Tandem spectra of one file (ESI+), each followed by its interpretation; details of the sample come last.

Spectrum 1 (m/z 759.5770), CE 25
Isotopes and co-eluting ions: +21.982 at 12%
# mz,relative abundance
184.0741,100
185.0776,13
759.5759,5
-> [M+H]+ of PC 34:2, C42H80NO8P. What was isolated is the M+1 isotope of that ion. Retention time: 10.5 min.

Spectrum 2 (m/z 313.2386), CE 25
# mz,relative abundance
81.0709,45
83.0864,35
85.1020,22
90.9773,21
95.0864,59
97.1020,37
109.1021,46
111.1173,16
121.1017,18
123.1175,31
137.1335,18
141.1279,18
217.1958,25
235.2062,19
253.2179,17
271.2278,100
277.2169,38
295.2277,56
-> Precursor loses C2H2O to 271.2278. The ion is C18H33O4+. The spectrum may be mixed. Retention time: 9.8 min.

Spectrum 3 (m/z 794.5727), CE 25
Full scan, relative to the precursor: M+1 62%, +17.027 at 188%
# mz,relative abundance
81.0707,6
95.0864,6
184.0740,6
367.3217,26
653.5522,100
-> Main product ions: 184.0740 C5H15NO4P+, 95.0864 C7H11+, 81.0707 C6H9+. The ion is C45H81NO8P+. Retention time: 10.5 min.

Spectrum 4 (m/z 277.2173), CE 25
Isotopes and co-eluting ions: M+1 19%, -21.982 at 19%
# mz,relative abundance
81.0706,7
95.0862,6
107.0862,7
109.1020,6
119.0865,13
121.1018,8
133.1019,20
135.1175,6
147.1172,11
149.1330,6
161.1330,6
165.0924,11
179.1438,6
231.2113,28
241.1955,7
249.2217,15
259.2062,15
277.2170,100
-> Peaks explained: 165.0924 C10H13O2+, 147.1172 C11H15+, 133.1019 C10H13+, 119.0865 C9H11+. The ion is C18H29O2+. Retention time: 9.5 min.

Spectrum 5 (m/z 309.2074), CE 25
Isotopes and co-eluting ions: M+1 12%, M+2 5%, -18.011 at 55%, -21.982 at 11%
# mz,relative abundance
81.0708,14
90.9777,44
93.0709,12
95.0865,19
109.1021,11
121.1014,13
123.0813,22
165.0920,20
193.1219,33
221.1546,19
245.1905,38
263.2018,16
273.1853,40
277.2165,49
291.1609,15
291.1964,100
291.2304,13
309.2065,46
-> Precursor loses CH2O2 to 263.2018. Ion formula probably C18H29O4+. The call may need more than this one scan. Retention time: 11.1 min.

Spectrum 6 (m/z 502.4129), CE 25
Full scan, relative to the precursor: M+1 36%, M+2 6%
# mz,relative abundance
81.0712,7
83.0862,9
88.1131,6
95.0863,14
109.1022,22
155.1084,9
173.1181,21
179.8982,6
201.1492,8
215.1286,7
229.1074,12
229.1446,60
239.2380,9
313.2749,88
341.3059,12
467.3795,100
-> Assigned ions: 229.1446 C12H21O4+, 109.1022 C8H13+. The ion is C28H56NO6+. Retention time: 11.1 min.

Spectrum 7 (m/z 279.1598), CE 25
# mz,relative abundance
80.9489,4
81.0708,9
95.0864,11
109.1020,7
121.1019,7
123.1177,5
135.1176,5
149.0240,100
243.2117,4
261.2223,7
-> Ion C16H23O4+, likely [M+H]+ of C16H22O4; structure open. Class: Benzene and substituted derivatives. The spectrum may be mixed. Retention time: 10.3 min.
Ranked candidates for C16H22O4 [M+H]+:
12% Dibutyl phthalate, CCCCOC(=O)c1ccccc1C(=O)OCCCC
88% not listed

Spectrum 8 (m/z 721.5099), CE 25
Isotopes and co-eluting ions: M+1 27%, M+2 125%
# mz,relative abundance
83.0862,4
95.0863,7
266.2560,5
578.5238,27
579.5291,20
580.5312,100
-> Ion formula probably C44H70N2O4P+. Another ion of the same compound would help confirm this. Retention time: 10.5 min.

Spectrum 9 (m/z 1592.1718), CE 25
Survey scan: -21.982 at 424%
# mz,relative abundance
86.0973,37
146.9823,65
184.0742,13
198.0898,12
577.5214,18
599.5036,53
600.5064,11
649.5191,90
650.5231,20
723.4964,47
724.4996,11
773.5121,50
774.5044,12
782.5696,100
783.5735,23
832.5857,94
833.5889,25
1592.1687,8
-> Ion formula probably C90H165N2O16P2+. Another ion of the same compound would help confirm this. Some main peaks are unassigned, so the spectrum may be mixed. Retention time: 10.2 min.

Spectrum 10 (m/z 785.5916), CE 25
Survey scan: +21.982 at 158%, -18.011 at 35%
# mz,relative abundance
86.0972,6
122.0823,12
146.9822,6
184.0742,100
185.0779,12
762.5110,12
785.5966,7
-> Small ions: 122.0823 C4H12NO3+, 86.0972 C5H12N+. Retention time: 10.5 min.

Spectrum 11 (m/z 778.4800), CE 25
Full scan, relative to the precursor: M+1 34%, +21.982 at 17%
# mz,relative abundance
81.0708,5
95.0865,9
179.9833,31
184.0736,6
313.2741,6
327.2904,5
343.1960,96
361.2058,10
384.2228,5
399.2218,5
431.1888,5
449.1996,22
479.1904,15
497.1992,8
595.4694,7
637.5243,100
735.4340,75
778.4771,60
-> Small ions: 95.0865 C7H11+, 81.0708 C6H9+. Retention time: 9.4 min.

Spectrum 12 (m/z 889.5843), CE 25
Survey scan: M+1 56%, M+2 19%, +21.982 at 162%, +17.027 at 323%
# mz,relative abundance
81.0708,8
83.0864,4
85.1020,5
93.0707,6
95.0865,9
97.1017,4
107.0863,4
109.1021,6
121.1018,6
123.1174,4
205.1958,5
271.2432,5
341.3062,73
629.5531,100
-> Assigned ions: 629.5531 C41H73O4+, 121.1018 C9H13+, 109.1021 C8H13+, 95.0865 C7H11+, 93.0707 C7H9+, 81.0708 C6H9+. A weak lead: PI 38:3, C47H85O13P, [M+H]+. Retention time: 9.9 min.

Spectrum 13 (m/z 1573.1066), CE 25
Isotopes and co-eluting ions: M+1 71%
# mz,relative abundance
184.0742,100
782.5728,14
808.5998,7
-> Ion formula probably C88H156N3O16P2+. Retention time: 9.1 min.

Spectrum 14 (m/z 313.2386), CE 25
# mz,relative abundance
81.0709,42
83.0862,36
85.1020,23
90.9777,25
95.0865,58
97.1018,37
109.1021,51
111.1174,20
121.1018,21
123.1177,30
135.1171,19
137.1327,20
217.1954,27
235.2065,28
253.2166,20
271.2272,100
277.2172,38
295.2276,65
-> Fragment formulas: 123.1177 C9H15+, 109.1021 C8H13+, 97.1018 C7H13+, 95.0865 C7H11+, 83.0862 C6H11+, 81.0709 C6H9+. The ion is C18H33O4+. The spectrum may be mixed. Retention time: 11.0 min.

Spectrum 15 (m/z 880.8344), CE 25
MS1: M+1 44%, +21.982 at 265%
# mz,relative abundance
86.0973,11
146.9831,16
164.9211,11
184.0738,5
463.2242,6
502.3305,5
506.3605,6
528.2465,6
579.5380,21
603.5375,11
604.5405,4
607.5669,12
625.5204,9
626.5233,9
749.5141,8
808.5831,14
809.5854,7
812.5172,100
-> Ion formula probably C55H110NO6+. This scan alone may not settle the call. Some main peaks are unassigned, so the spectrum may be mixed. Retention time: 10.5 min.

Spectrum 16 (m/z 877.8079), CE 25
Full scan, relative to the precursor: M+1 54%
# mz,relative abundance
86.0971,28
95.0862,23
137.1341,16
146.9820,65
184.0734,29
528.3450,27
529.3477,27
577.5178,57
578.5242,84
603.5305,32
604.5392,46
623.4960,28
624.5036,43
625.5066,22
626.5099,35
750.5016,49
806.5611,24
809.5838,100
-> The ion is C55H106NO6+. What was isolated is the M+1 isotope of that ion. Retention time: 9.5 min.

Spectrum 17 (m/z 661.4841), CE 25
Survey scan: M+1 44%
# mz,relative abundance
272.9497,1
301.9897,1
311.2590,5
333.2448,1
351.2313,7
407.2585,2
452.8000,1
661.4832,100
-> Ion formula probably C41H66NaO5+. Retention time: 9.7 min.

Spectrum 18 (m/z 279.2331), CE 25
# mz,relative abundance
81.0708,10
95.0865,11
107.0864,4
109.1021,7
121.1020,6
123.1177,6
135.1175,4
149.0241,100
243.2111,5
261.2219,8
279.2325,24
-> The ion is C18H31O2+. The spectrum may be mixed. Retention time: 9.7 min.

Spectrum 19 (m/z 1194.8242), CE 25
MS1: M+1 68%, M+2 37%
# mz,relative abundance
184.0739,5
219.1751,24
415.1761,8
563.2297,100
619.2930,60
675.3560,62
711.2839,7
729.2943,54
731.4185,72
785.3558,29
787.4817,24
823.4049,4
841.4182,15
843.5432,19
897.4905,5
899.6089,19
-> Ion formula probably C73H112NO12+. Retention time: 9.4 min.

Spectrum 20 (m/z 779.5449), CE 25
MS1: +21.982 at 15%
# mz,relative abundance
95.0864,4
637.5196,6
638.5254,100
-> The ion is C44H77NO8P+. Class: Glycerophospholipids. What was isolated is the M+1 isotope of that ion. Retention time: 9.6 min.

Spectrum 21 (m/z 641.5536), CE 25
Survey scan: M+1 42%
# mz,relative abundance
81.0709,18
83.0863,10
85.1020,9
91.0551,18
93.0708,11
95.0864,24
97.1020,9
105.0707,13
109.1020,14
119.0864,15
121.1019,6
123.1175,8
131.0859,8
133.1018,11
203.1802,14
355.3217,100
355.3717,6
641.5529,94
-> Ion formula probably C42H73O4+. Retention time: 9.6 min.

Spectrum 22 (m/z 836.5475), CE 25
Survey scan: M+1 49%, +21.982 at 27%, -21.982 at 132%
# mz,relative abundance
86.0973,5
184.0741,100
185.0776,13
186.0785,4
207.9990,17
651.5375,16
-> Main product ions: 184.0741 C5H15NO4P+, 86.0973 C5H12N+. Ion C46H79NO10P+, likely [M+H]+ of C46H78NO10P; structure open. Class: Glycerophospholipids. Retention time: 9.8 min.

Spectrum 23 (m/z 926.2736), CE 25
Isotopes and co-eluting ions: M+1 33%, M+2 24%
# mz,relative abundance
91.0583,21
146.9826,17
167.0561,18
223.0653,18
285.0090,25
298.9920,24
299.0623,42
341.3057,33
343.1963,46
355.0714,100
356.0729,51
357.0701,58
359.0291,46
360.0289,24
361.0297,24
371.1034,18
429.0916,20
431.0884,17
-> Likely siloxane background ion. Retention time: 9.1 min.

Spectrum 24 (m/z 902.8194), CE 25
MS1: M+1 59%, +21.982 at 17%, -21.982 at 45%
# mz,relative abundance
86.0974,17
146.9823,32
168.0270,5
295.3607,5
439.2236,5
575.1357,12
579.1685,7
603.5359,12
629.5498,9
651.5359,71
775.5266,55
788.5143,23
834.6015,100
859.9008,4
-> The ion is C57H108NO6+. This scan alone may not settle the call. Some main peaks are unassigned, so the spectrum may be mixed. Retention time: 10.8 min.

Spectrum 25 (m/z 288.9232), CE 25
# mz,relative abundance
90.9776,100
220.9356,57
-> Likely inorganic or metal-containing ion. This scan alone may not settle the call. Retention time: 9.7 min.

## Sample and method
Organism: Mus musculus
Instrument: Thermo Q Exactive Plus Orbitrap
Sample: treatment: normal diet; method: positive mode, reversed phase C18; time: 16 weeks; genotype: LBP overexpression knock-in (LBP KI/KI); material: liver; chromatography: Reversed phase; ACQUITY UPLC CSH C18 (100 x 2.1mm,1.7um)
Project: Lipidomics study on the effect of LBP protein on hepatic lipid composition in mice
